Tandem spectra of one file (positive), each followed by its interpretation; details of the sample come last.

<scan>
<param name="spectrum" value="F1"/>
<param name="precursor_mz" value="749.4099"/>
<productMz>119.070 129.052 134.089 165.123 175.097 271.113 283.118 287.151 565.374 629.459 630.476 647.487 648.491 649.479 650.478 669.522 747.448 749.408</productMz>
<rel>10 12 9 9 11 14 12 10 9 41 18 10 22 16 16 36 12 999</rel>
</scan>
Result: By mass alone: 119.070 C5H11O3+. Retention time: 440 s.

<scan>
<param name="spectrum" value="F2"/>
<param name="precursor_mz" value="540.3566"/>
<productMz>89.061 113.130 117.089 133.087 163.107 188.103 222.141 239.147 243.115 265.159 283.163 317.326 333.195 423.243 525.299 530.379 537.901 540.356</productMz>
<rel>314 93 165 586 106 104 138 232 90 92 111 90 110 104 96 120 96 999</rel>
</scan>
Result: By mass alone: 163.107 C6H15N2O3+, 89.061 C4H9O2+. Retention time: 455 s.

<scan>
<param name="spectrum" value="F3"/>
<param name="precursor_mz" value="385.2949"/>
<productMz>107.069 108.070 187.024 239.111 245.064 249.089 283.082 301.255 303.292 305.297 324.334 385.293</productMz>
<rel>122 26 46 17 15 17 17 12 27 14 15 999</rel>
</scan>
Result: Best ion formula, uncertain: C20H42NaO5+. Another ion of the same compound would help confirm this. Retention time: 398 s.

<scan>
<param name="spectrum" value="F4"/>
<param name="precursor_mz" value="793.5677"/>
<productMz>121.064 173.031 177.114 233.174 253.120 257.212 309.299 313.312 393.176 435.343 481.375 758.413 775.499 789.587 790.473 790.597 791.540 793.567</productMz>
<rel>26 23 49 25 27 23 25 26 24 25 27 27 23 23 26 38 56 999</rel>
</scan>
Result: Best ion formula, uncertain: C40H82NaO13+. Another ion of the same compound would help confirm this. Retention time: 462 s.

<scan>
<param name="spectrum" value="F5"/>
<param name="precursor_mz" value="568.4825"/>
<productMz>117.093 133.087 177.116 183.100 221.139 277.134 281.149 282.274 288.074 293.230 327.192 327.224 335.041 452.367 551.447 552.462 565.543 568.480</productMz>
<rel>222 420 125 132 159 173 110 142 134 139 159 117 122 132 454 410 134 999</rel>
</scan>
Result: Best ion formula, uncertain: C30H66NO8+. This scan alone may not settle the call. Retention time: 468 s.

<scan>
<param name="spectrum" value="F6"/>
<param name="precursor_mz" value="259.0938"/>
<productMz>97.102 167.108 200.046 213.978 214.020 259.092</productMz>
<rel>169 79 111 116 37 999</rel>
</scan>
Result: By mass alone: 167.108 C10H15O2+, 97.102 C7H13+. Retention time: 243 s.

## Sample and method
Organism: Homo sapiens
MS platform: maXis
Study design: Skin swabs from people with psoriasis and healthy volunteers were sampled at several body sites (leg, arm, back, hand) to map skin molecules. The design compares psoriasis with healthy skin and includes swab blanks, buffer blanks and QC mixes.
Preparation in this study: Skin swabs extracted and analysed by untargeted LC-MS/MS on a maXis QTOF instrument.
Material: skin swab
Clinical group: psoriasis
Dataset: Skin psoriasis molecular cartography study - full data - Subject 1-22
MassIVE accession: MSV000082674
